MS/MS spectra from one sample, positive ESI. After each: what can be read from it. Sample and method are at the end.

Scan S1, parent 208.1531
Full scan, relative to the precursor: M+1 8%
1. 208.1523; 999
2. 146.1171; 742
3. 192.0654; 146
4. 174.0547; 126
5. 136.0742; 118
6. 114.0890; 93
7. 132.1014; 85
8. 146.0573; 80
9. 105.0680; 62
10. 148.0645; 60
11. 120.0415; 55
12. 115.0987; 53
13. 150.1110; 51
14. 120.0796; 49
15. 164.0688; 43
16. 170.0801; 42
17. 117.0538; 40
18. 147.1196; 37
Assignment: Best ion formula, uncertain: C9H22NO4+. Estimated probability 0.55. Elutes at 102 s. CE 14.
Assigned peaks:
  120.0796 C8H10N+ loss of CH12O4
  132.1014 C6H14NO2+ loss of C3H8O2
  146.1171 C7H16NO2+ loss of C2H6O2
  150.1110 C6H16NO3+ loss of C3H6O
  208.1523 precursor

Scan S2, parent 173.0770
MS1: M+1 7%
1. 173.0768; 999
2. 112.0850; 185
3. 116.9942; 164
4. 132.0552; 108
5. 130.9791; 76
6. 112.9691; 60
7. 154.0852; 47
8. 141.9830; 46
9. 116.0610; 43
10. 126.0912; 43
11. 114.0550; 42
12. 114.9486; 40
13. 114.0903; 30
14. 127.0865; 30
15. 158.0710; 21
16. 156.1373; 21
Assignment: Unassigned. Elutes at 106 s. CE 11.

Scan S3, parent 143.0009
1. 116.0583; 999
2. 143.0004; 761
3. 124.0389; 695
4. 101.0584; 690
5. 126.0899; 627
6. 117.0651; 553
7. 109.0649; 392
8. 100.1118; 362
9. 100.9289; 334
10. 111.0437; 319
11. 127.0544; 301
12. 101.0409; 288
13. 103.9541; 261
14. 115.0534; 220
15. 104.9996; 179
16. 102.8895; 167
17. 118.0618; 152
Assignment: No annotation. Elutes at 109 s. CE 9.

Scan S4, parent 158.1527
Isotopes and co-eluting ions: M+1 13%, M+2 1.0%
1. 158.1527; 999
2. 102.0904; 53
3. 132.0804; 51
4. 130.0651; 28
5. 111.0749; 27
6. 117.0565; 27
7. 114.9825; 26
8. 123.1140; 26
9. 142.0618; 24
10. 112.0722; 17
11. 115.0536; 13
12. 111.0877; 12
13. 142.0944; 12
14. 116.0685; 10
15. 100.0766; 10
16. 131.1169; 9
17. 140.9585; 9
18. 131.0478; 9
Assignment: Best ion formula, uncertain: C9H20NO+. A better scan would help confirm this. Elutes at 112 s. CE 10.

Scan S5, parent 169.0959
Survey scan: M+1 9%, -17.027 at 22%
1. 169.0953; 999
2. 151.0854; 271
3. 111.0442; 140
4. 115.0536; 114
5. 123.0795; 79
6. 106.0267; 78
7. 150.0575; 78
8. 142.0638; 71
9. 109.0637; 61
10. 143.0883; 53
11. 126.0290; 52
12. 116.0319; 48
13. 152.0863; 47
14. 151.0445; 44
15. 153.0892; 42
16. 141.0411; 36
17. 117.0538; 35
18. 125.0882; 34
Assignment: Best ion formula, uncertain: C8H13N2O2+. Elutes at 117 s. CE 11.

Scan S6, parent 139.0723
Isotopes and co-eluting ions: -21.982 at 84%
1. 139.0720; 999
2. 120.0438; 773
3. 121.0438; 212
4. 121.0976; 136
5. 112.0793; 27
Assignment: Best ion formula, uncertain: C6H12NaO2+. Elutes at 130 s. CE 9.

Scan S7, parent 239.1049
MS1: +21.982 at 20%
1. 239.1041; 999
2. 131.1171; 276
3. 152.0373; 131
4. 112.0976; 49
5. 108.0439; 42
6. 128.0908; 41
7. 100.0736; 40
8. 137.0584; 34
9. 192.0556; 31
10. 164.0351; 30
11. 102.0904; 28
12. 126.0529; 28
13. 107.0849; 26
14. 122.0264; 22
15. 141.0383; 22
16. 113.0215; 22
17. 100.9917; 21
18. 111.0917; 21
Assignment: Tentatively 4-(2-Hydroxyethyl)-1-piperazineethanesulfonic acid, O=S(=O)(O)CCN1CCN(CCO)CC1 (C8H18N2O4S, [M+H]+). Estimated probability 0.58. Elutes at 139 s. CE 17.
Structure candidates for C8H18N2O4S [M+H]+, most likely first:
  4-(2-Hydroxyethyl)-1-piperazineethanesulfonic acid, O=S(=O)(O)CCN1CCN(CCO)CC1 58%
  other 42%
Assigned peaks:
  102.0904 C5H12NO+
  107.0849 C8H11+
  108.0439 C6H6NO+
  111.0917 C6H11N2+
  122.0264 C3H8NO2S+
  131.1171 C6H15N2O+
  137.0584 C8H9O2+
  152.0373 C4H10NO3S+ loss of C4H9NO
  239.1041 precursor

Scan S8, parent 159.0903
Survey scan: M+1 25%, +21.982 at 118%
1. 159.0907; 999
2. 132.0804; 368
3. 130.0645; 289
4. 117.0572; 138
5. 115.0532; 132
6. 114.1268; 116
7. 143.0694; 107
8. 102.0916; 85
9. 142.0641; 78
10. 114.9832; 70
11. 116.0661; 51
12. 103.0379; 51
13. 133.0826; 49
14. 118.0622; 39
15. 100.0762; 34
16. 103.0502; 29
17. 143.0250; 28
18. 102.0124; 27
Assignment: The ion is C10H11N2+. A better scan would help confirm this. Estimated probability 0.98. Elutes at 141 s. CE 10.
Structure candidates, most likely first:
  1,2,3,4-tetrahydropyrrolo[2,3-b]indole, c1ccc2c3c([nH]c2c1)NCC3 as [M+H]+ 17%
  2-amino-1-(1H-indol-3-yl)ethanol, NCC(O)c1c[nH]c2ccccc12 as [M+H-H2O]+ 3%
  other 80%
Assigned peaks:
  115.0532 C9H7+ loss of CH4N2
  117.0572 C8H7N+•
  130.0645 C9H8N+ loss of CH3N
  132.0804 C9H10N+ loss of HCN
  142.0641 C10H8N+ loss of NH3
  159.0907 precursor

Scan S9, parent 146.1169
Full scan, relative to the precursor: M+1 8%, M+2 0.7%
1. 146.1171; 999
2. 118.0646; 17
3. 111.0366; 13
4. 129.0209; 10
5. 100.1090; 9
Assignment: The ion is C7H16NO2+. Elutes at 143 s. CE 9.

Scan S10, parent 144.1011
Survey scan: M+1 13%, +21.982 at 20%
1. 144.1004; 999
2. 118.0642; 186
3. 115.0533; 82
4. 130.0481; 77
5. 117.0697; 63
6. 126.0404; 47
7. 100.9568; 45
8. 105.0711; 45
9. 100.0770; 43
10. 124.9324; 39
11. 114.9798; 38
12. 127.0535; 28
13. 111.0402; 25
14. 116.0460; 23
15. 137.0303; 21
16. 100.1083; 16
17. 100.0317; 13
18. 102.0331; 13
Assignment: Best ion formula, uncertain: C7H14NO2+. Elutes at 145 s. CE 9.

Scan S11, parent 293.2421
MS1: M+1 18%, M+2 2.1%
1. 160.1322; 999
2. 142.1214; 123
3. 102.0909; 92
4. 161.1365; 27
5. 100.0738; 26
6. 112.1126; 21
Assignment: Tentatively Edetol, CC(O)CN(CCN(CC(C)O)CC(C)O)CC(C)O (C14H32N2O4, [M+H]+). Likely class: Organonitrogen compounds. Estimated probability 0.53. Elutes at 155 s. CE 21.
Structure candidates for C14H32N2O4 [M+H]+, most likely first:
  Edetol, CC(O)CN(CCN(CC(C)O)CC(C)O)CC(C)O 53%
  other 47%
Assigned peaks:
  102.0909 C5H12NO+
  142.1214 C8H16NO+
  160.1322 C8H18NO2+

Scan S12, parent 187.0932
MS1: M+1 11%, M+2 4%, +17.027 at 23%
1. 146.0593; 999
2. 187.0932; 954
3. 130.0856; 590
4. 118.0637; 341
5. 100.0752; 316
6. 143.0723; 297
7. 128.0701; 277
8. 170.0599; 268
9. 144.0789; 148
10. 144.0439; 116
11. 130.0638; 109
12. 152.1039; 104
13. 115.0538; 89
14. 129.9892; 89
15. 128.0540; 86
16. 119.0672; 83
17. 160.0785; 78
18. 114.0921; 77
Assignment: Small ions: 130.0856 C6H12NO2+, 128.0701 C6H10NO2+. Elutes at 155 s. CE 12.5.

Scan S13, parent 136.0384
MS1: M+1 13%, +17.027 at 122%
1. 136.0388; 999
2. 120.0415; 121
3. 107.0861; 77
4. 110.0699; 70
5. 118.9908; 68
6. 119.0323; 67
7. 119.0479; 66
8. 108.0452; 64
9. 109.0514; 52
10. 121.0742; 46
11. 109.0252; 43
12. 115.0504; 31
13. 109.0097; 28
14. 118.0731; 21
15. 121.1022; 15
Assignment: The ion is C7H6NO2+. A better scan would help confirm this. Elutes at 157 s. CE 8.

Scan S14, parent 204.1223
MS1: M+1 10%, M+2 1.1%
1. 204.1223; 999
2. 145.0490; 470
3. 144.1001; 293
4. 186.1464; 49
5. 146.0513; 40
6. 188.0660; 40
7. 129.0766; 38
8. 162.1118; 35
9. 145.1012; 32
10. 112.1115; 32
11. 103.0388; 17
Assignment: Ion C9H18NO4+, likely [M]+ of C9H18NO4; structure open. A better scan would help confirm this. Estimated probability 0.71. Elutes at 159 s. CE 14.
Structure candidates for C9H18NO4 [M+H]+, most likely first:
  Acetylcarnitine, CC(=O)OC(CC(=O)O)C[N+](C)(C)C 10%
  other 90%
Assigned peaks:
  112.1115 C7H14N+ loss of C2H4O4
  144.1001 C7H14NO2+ loss of C2H4O2
  145.0490 C6H9O4+ loss of C3H9N
  162.1118 C7H16NO3+ loss of C2H2O
  204.1223 precursor

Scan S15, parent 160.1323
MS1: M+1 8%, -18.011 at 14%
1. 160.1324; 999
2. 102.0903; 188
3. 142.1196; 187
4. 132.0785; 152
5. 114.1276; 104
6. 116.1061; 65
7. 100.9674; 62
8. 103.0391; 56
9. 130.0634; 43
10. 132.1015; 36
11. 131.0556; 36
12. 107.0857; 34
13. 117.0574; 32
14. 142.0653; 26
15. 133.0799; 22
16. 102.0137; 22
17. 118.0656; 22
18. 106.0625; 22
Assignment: The ion is C8H18NO2+. Possibly formed in the source. Elutes at 164 s. CE 10.

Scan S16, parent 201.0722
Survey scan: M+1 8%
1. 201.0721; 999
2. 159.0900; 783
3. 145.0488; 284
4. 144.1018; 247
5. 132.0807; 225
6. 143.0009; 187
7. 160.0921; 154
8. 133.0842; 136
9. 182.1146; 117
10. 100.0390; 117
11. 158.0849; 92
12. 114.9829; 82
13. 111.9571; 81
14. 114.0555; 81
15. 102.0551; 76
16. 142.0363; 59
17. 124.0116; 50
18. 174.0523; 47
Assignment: Small ions: 145.0488 C6H9O4+. Elutes at 164 s. CE 14.

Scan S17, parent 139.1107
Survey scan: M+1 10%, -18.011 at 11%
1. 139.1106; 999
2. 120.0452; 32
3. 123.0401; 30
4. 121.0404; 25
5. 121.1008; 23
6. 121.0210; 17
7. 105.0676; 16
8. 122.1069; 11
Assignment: Ion C9H15O+, likely [M+H]+ of C9H14O; structure open. Elutes at 169 s. CE 9.

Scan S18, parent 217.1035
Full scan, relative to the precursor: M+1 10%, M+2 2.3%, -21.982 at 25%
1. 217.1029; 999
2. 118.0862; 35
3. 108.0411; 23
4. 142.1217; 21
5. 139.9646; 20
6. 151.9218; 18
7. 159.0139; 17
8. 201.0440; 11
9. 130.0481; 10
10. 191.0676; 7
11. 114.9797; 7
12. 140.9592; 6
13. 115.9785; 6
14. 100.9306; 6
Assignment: Not annotated. Elutes at 170 s. CE 14.9.

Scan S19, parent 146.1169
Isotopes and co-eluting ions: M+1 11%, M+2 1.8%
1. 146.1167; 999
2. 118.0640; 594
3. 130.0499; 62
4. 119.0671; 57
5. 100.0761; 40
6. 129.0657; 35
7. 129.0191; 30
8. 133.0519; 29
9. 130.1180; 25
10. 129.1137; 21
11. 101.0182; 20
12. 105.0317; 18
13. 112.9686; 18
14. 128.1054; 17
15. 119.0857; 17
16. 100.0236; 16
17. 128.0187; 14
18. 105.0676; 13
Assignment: Best ion formula, uncertain: C7H16NO2+. A better scan would help confirm this. Elutes at 180 s. CE 9.

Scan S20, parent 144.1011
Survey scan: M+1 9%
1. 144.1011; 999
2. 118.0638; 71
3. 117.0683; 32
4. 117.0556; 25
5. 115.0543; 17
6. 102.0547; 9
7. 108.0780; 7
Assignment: The ion is C7H14NO2+. A better scan would help confirm this. Elutes at 182 s. CE 9.

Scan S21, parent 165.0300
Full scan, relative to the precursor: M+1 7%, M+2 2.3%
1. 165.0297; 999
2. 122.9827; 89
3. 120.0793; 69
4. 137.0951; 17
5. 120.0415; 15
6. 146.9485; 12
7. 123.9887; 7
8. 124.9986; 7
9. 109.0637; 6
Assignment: Precursor loses C3H6 to 122.9827. Elutes at 183 s. CE 11.

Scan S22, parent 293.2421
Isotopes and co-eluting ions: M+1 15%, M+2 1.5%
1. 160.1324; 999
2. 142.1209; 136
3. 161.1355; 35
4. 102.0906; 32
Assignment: Tentatively Edetol, CC(O)CN(CCN(CC(C)O)CC(C)O)CC(C)O (C14H32N2O4, [M+H]+). Likely class: Organonitrogen compounds. Estimated probability 0.53. Elutes at 185 s. CE 21.
Structure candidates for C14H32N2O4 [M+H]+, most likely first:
  Edetol, CC(O)CN(CCN(CC(C)O)CC(C)O)CC(C)O 53%
  other 47%
Assigned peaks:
  142.1209 C8H16NO+
  160.1324 C8H18NO2+

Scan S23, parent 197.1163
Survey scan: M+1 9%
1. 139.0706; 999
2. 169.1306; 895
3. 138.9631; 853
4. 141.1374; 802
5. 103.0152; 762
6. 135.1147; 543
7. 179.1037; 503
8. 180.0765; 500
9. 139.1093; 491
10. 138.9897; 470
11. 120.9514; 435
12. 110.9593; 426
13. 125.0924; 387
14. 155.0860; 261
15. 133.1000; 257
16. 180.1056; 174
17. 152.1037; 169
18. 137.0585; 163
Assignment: Best ion formula, uncertain: C11H17O3+. Elutes at 192 s. CE 13.

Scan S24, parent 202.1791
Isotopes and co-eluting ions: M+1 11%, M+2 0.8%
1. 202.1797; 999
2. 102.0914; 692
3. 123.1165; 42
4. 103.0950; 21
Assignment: [M+H]+ of C11H23NO2, probably 4-Hydroxy-1-(2-hydroxyethyl)-2,2,6,6-tetramethylpiperidine, CC1(C)CC(O)CC(C)(C)N1CCO. Likely class: Piperidines. Estimated probability 0.71. Elutes at 200 s. CE 14.
Structure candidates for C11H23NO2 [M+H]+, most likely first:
  4-Hydroxy-1-(2-hydroxyethyl)-2,2,6,6-tetramethylpiperidine, CC1(C)CC(O)CC(C)(C)N1CCO 71%
  1-(2-hydroxyethyl)-2,2,5,6-tetramethylpiperidin-4-ol, CC1C(O)CC(C)(C)N(CCO)C1C 3%
  other 26%
Assigned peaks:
  102.0914 C5H12NO+
  123.1165 C9H15+ loss of C2H9NO2
  202.1797 precursor

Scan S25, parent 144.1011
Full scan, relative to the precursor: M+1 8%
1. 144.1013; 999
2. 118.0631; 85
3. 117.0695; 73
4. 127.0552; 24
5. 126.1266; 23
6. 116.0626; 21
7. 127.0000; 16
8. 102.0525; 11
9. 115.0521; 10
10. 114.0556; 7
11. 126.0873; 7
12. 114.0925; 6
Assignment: Best ion formula, uncertain: C7H14NO2+. Elutes at 224 s. CE 9.

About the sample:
Organism or sample type: Homo sapiens
Instrument: Agilent 6550 QTOF
Run details: clinical group: unexplained infertility; material: follicular fluid; method: RPLC positive mode; fertility status: UI; sample source: Follicular fluid
Dataset: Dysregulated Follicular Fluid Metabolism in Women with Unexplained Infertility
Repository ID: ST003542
